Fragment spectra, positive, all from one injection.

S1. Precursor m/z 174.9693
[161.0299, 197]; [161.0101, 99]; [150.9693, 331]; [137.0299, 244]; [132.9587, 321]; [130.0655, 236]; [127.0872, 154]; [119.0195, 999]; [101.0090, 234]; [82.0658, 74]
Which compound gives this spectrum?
Reads as iron adduct ion (FeC4H7O4+). Eluted at 272 s.

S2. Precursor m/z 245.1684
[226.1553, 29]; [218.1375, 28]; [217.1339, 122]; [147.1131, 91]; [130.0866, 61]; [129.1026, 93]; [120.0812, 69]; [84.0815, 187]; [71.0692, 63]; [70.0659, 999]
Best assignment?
Fragments with one fitting formula: 129.1026 C6H13N2O+, 84.0815 C5H10N+. Often a marker: 84.0815 (lysine or pipecolate immonium); isomers are possible. Eluted at 259 s.

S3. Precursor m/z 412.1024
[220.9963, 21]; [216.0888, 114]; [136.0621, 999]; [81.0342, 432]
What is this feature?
Fragments with one fitting formula: 136.0621 C5H6N5+, 81.0342 C5H5O+. Often a marker: 136.0621 (protonated adenine); isomers are possible. Candidate ion formulas, none certain: C15H19N5O7P+ 0.08. Eluted at 273 s.

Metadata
Species: Pseudomonas baetica
MS platform: Q Exactive
Preparation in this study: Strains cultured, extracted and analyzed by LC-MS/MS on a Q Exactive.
Strain: 04-6(1)
Dataset: Tiny Earth JGI strains Batch 1
